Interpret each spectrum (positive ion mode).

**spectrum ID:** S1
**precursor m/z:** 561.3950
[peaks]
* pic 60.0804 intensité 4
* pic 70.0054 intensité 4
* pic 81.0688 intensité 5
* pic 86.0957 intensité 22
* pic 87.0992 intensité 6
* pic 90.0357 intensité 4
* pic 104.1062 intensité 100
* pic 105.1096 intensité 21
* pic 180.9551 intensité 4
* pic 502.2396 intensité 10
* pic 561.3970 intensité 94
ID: Small ions: 104.1062 C5H14NO+, 86.0957 C5H12N+, 81.0688 C6H9+. Possible markers: 104.1062 (choline), 86.0957 (leucine or isoleucine immonium). No confident formula. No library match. RT 799 s.

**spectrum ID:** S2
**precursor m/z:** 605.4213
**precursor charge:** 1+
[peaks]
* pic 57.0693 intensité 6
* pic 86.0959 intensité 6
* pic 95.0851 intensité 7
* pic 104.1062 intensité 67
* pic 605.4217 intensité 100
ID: Ion formula probably C30H62NaO10+. This ion alone may not settle the call. RT 798 s.

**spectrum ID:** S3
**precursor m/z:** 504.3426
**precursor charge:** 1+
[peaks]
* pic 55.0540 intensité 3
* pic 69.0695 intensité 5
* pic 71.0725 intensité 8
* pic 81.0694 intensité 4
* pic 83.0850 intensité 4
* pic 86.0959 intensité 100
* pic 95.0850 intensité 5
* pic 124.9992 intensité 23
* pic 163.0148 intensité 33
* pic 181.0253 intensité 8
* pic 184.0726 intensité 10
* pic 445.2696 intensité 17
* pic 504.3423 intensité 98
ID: Ion formula probably C26H51NO6P+. Class: Glycerophospholipids. Confidence 0.84. RT 797 s.
Peaks: m/z 69.0695 C5H9+; m/z 83.0850 C6H11+; m/z 86.0959 C5H12N+; m/z 95.0850 C7H11+; m/z 124.9992 C2H6O4P+; m/z 163.0148 C5H8O4P+; m/z 181.0253 C5H10O5P+; m/z 184.0726 C5H15NO4P+; m/z 445.2696 C23H42O6P+ (C3H9N lost); m/z 504.3423 precursor

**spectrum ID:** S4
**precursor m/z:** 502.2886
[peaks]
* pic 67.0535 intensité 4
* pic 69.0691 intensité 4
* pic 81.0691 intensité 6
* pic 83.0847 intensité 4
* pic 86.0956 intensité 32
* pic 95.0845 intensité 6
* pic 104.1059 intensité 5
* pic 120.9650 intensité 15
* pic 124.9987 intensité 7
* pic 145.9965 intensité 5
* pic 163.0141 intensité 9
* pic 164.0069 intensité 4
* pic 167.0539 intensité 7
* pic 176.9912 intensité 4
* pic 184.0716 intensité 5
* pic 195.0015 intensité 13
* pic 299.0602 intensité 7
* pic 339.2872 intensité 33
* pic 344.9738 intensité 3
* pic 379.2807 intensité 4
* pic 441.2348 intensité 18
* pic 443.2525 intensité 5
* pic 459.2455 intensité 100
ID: Likely formula C23H46NO7P ([M+Na]+, ion C23H46NNaO7P+). Class: Glycerophospholipids. Confidence 0.95. RT 799 s.
Peaks: m/z 67.0535 C5H7+; m/z 81.0691 C6H9+; m/z 86.0956 C5H12N+; m/z 95.0845 C7H11+; m/z 104.1059 C5H14NO+; m/z 145.9965 C2H6NNaO3P+; m/z 176.9912 C3H7NaO5P+; m/z 195.0015 C3H9NaO6P+; m/z 339.2872 C21H39O3+; m/z 441.2348 C21H39NaO6P+ (C2H7NO lost); m/z 443.2525 C23H40O6P+ (H6NNaO lost); m/z 459.2455 C21H41NaO7P+ (C2H5N lost)

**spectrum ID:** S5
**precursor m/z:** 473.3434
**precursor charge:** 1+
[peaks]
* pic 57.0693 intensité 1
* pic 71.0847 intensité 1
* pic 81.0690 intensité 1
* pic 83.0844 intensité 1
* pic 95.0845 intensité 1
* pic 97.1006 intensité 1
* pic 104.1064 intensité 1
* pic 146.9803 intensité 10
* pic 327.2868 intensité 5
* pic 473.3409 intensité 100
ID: Small ions: 104.1064 C5H14NO+, 97.1006 C7H13+, 95.0845 C7H11+, 83.0844 C6H11+, 81.0690 C6H9+, 71.0847 C5H11+, 57.0693 C4H9+. No confident formula. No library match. RT 799 s.

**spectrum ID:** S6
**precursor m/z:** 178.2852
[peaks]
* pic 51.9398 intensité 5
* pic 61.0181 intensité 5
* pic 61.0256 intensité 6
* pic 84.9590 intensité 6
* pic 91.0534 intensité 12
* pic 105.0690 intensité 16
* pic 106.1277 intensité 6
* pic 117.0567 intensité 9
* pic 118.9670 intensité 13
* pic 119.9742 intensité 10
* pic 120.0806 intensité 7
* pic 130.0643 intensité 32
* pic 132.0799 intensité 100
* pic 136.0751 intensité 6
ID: No confident formula. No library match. RT 799 s.

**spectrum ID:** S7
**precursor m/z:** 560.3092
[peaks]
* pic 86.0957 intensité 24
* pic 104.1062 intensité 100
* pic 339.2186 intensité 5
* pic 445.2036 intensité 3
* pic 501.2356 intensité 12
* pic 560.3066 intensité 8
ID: Probably LPC 18:1, C26H52NO7P, as [M+K]+. Confidence 0.89. RT 798 s.
Peaks: m/z 86.0957 C5H12N+; m/z 104.1062 C5H14NO+; m/z 501.2356 C23H43KO7P+ (C3H9N lost); m/z 560.3066 precursor

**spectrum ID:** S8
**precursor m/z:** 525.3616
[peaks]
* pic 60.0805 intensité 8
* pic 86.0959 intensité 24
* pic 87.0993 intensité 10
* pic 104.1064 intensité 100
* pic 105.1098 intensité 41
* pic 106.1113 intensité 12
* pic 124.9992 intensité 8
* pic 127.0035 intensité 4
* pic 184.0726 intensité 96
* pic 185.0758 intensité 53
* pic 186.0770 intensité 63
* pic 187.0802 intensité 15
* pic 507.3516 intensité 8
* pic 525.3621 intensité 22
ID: Small ions: 104.1064 C5H14NO+, 86.0959 C5H12N+, 60.0805 C3H10N+. Possible markers: 104.1064 (choline). Formula candidates: C27H49N4O6+, score 0.10. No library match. RT 797 s.

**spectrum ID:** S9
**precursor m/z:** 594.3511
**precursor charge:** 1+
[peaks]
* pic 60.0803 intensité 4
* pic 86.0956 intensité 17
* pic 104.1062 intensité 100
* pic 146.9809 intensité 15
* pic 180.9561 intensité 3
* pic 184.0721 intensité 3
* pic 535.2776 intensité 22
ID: Tentatively the lipid LPC 22:4 (C30H54NO7P, [M+Na]+). Confidence 0.62. RT 800 s.
Peaks: m/z 60.0803 C3H10N+; m/z 86.0956 C5H12N+; m/z 104.1062 C5H14NO+; m/z 146.9809 C2H5NaO4P+

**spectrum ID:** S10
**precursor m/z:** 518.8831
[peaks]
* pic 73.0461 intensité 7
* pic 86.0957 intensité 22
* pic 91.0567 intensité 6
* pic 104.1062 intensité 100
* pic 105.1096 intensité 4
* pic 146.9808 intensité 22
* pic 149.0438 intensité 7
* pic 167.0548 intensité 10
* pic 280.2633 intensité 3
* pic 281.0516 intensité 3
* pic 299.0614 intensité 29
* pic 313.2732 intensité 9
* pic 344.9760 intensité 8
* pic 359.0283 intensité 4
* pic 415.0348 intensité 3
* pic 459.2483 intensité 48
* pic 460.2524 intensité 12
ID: Small ions: 167.0548 C6H7N4O2+, 149.0438 C5H9O5+, 104.1062 C5H14NO+, 86.0957 C5H12N+. Possible markers: 104.1062 (choline). No confident formula. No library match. RT 798 s.

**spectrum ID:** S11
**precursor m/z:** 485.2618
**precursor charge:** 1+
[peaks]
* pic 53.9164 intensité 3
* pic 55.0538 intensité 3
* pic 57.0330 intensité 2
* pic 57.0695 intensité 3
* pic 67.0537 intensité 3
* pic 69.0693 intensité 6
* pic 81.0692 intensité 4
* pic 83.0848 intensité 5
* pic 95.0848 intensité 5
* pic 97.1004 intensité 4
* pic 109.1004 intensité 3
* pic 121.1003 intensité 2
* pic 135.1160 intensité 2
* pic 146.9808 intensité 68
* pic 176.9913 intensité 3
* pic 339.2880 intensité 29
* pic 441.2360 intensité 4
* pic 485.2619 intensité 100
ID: Ion formula probably C23H43NaO7P+. Possibly formed in the source. Confidence 0.61. RT 797 s.
Peaks: m/z 55.0538 C4H7+; m/z 67.0537 C5H7+; m/z 69.0693 C5H9+; m/z 81.0692 C6H9+; m/z 83.0848 C6H11+; m/z 95.0848 C7H11+; m/z 97.1004 C7H13+; m/z 146.9808 C2H5NaO4P+; m/z 176.9913 C3H7NaO5P+; m/z 339.2880 C21H39O3+; m/z 485.2619 precursor

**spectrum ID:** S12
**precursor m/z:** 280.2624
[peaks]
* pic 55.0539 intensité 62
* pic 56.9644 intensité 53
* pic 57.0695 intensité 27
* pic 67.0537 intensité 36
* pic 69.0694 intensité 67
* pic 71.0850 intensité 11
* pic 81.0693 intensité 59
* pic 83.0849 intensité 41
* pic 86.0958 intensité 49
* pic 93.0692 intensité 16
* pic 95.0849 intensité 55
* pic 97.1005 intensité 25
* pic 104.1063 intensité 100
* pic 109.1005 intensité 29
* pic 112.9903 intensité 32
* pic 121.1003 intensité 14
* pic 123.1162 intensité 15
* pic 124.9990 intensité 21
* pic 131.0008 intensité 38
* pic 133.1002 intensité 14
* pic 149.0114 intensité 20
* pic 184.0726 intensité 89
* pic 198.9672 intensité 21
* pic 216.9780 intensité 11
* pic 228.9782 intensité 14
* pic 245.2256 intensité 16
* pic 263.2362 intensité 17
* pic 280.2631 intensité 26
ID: Losses from the precursor: NH3 to 263.2362, H2O + NH3 to 245.2256. Small ions: 123.1162 C9H15+, 121.1003 C9H13+, 109.1005 C8H13+, 104.1063 C5H14NO+, 97.1005 C7H13+, 95.0849 C7H11+, 93.0692 C7H9+, 86.0958 C5H12N+, 83.0849 C6H11+, 81.0693 C6H9+, 71.0850 C5H11+, 69.0694 C5H9+, 67.0537 C5H7+, 57.0695 C4H9+, 55.0539 C4H7+. Possible markers: 104.1063 (choline). No confident formula. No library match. RT 801 s.

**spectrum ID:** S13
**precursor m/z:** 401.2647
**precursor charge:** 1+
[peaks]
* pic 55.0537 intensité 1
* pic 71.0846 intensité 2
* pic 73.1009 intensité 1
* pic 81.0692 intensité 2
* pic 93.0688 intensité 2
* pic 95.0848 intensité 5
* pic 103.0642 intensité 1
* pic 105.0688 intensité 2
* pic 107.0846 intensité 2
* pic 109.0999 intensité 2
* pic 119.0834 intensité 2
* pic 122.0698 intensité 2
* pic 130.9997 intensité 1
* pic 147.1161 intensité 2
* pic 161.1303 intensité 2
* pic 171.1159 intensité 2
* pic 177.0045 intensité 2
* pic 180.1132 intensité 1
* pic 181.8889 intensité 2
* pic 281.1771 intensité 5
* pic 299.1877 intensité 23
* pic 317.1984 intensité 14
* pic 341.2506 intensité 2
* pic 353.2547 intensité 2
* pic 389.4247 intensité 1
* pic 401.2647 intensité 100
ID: The ion is C23H38NaO4+. This ion alone may not settle the call. RT 802 s.

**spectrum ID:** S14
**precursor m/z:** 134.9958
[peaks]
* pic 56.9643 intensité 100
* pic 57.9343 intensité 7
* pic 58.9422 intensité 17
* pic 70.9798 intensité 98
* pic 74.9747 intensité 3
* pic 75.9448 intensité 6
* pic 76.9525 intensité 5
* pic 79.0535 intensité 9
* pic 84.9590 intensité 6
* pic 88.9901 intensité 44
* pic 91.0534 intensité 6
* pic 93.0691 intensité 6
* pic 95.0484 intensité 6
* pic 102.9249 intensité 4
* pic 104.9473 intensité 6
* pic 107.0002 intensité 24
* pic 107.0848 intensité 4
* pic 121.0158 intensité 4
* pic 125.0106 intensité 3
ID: Probably not a sample metabolite as such: calcium adduct ion, CaC2H7O4+. Confidence 0.93. RT 802 s.

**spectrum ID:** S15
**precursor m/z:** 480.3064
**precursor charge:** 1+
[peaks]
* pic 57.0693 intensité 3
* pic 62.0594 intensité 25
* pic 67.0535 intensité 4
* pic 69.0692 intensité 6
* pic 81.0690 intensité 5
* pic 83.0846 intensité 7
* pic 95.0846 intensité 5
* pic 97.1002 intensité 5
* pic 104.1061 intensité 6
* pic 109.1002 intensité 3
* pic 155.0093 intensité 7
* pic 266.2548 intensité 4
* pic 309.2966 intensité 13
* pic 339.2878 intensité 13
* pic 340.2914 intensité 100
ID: The ion is C23H47NO7P+. RT 798 s.

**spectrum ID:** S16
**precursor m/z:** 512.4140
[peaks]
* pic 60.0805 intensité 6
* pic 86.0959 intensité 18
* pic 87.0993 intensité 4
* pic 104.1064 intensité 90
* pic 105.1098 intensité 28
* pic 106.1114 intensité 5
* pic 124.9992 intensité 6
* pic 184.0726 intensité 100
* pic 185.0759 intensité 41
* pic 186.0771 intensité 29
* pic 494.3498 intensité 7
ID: Small ions: 104.1064 C5H14NO+, 86.0959 C5H12N+, 60.0805 C3H10N+. Possible markers: 104.1064 (choline). No confident formula. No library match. RT 800 s.

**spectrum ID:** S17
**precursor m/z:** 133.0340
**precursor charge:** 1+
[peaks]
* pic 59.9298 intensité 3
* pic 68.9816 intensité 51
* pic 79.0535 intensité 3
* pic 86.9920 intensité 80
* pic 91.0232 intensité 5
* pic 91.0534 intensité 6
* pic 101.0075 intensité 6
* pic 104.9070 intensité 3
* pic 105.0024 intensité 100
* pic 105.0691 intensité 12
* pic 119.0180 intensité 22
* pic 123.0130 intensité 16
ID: Probably not a sample metabolite as such: magnesium adduct ion, MgC3H9O4+. Confidence 0.97. RT 801 s.

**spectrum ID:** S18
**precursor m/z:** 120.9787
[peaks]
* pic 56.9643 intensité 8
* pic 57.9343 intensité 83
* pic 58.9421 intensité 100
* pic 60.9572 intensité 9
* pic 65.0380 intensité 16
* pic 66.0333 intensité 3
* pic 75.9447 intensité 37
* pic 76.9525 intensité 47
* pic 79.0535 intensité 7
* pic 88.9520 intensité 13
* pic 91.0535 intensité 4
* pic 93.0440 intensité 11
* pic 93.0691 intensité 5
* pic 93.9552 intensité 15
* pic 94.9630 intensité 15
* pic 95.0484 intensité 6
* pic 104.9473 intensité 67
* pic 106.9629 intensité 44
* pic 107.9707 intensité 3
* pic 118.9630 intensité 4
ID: Reads as inorganic or metal-containing ion. Confidence 0.80. RT 802 s.

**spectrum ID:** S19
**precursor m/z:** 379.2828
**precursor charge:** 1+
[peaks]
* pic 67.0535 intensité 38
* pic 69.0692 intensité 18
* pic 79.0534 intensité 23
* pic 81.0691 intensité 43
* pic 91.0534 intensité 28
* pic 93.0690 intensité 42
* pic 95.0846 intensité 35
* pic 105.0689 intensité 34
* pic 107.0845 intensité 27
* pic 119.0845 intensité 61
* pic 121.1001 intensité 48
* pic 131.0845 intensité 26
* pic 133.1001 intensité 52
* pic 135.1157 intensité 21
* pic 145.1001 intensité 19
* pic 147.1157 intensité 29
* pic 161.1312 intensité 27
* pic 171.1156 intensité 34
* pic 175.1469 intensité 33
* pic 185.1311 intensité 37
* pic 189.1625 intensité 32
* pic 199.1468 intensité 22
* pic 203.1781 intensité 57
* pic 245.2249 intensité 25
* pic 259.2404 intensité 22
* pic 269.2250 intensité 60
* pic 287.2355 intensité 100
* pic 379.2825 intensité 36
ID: Likely formula C23H38O4 ([M+H]+, ion C23H39O4+). Class: Glycerolipids. Confidence 0.99. RT 802 s.
Peaks: m/z 67.0535 C5H7+; m/z 69.0692 C5H9+; m/z 79.0534 C6H7+; m/z 81.0691 C6H9+; m/z 91.0534 C7H7+; m/z 93.0690 C7H9+; m/z 95.0846 C7H11+; m/z 105.0689 C8H9+; m/z 107.0845 C8H11+; m/z 119.0845 C9H11+; m/z 121.1001 C9H13+; m/z 131.0845 C10H11+; m/z 133.1001 C10H13+; m/z 135.1157 C10H15+; m/z 145.1001 C11H13+; m/z 147.1157 C11H15+; m/z 161.1312 C12H17+; m/z 171.1156 C13H15+; m/z 175.1469 C13H19+; m/z 185.1311 C14H17+; m/z 189.1625 C14H21+; m/z 199.1468 C15H19+; m/z 203.1781 C15H23+; m/z 245.2249 C18H29+; m/z 259.2404 C19H31+; m/z 269.2250 C20H29+; m/z 287.2355 C20H31O+ (C3H8O3 lost); m/z 379.2825 precursor

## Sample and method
Source: Homo sapiens
Acquired on: Orbitrap Fusion Lumos
Sample: group: suite 1 material B; method: C18 HSS T3, positive mode; extract: cold ethanol protein precipitation; material: plasma (NIST RM 8231 suite)
Dataset: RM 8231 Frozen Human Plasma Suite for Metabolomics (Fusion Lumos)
